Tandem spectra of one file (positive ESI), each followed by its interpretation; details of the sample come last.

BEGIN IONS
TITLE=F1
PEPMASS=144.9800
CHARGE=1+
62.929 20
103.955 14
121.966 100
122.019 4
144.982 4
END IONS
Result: Reads as inorganic or metal-containing ion. This scan alone may not settle the call. Retention time: 465 s.

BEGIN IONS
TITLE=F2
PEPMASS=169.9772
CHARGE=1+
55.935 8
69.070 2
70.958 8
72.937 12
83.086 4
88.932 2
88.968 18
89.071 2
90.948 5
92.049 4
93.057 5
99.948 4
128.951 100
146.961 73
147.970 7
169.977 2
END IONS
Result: Reads as inorganic or metal-containing ion. Retention time: 467 s.

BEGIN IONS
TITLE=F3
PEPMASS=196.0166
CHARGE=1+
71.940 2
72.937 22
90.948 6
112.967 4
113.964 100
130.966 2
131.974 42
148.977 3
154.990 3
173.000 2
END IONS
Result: Reads as inorganic or metal-containing ion. Retention time: 468 s.

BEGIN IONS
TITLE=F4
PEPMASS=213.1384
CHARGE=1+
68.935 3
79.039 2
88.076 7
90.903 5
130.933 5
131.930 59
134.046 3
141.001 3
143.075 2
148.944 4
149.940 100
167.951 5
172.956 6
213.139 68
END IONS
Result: Reads as inorganic or metal-containing ion. Retention time: 469 s.

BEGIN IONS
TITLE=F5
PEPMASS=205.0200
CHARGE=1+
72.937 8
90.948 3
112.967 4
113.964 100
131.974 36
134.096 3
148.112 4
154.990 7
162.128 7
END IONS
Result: Reads as inorganic or metal-containing ion. Retention time: 470 s.

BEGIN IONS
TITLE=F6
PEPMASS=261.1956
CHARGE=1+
137.133 5 C10H17+
174.799 5
202.159 10 C14H20N+ (C2H5NO lost)
224.046 5
261.196 100 precursor
END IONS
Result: Likely formula C16H24N2O ([M+H]+, ion C16H25N2O+). Retention time: 471 s.

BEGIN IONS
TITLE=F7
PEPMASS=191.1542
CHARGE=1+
51.017 2
64.042 2
109.857 2
134.097 4 C9H12N+ (C3H7N lost)
148.112 81 C10H14N+ (C2H5N lost)
149.116 3
150.067 3
154.044 2
161.196 2
174.128 14 C12H16N+ (NH3 lost)
191.154 100 precursor
END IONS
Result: Likely formula C12H18N2 ([M+H]+, ion C12H19N2+). Retention time: 472 s.

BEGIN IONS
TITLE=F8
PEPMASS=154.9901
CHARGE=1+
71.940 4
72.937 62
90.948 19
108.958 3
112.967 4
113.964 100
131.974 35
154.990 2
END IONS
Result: Reads as inorganic or metal-containing ion. Retention time: 475 s.

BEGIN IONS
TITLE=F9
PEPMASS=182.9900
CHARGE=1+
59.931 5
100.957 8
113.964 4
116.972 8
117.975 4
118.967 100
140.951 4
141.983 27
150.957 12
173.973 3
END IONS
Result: Reads as inorganic or metal-containing ion. Retention time: 475 s.

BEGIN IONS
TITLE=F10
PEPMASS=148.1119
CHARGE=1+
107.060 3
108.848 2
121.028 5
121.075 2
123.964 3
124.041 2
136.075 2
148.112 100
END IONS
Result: The ion is C10H14N+. May be an in-source fragment. Retention time: 476 s.

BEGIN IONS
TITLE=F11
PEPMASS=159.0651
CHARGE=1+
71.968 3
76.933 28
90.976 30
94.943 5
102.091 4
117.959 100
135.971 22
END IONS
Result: Reads as inorganic or metal-containing ion. Retention time: 477 s.

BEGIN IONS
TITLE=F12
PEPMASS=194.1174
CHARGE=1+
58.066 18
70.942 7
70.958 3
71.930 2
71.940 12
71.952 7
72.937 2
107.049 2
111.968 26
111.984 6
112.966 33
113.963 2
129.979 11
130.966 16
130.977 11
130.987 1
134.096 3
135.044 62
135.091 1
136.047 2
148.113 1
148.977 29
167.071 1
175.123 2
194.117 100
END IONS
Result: Likely formula C11H16NO2 ([M]+, ion C11H16NO2+). Retention time: 479 s.

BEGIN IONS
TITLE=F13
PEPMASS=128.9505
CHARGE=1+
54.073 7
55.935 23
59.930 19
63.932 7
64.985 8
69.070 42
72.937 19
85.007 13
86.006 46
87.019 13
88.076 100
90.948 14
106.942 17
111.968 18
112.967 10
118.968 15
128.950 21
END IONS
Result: Probably not a sample metabolite as such: iron adduct ion, FeC2H3NO2+. This scan alone may not settle the call. Retention time: 481 s.

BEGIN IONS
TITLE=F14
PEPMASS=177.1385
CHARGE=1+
53.951 1
58.065 2 C3H8N+
100.101 1
102.088 1
111.968 2
119.049 2
134.096 35 C9H12N+ (C2H5N lost)
135.925 1
136.087 2
153.936 2
154.974 1
160.112 2 C11H14N+ (NH3 lost)
177.138 100 precursor
END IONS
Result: Likely formula C11H16N2 ([M+H]+, ion C11H17N2+). Retention time: 481 s.
Chance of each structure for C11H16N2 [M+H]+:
1-(3-Methylphenyl)piperazine, Cc1cccc(N2CCNCC2)c1: 0.20
1-(4-methylphenyl)piperazine, Cc1ccc(N2CCNCC2)cc1: 0.05
Ortho-Methylphenylpiperazine, Cc1ccccc1N1CCNCC1: 0.03
1-methyl-3-phenylpiperazine, CN1CCNC(c2ccccc2)C1: 0.03
something else: 0.69

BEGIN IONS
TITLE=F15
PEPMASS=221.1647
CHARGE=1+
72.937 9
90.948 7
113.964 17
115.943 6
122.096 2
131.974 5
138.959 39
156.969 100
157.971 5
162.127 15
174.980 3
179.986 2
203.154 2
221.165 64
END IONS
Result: Reads as inorganic or metal-containing ion. Retention time: 482 s.

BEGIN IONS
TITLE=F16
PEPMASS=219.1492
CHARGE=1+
58.994 2
90.023 2
123.074 2
134.096 3 C9H12N+ (C4H7NO lost)
136.963 4
148.112 25 C10H14N+ (C3H5NO lost)
154.974 4
155.932 2
155.973 2
160.113 4 C11H14N+ (C2H5NO lost)
162.128 8 C11H16N+ (C2H3NO lost)
174.127 9 C12H16N+ (CH3NO lost)
176.143 11 C12H18N+ (HNCO lost)
202.160 3
208.215 2
219.149 100 precursor
END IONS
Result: Likely formula C13H18N2O ([M+H]+, ion C13H19N2O+). Retention time: 483 s.

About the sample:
Acquired on: Q Exactive
Study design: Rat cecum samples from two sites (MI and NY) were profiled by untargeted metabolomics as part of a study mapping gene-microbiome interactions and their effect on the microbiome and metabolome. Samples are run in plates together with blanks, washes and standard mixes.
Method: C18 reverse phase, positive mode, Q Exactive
Run type: blank
Study: CMI - SEED - Cecum Metabolomics
Tags: rat, cecum, SEED, CMI
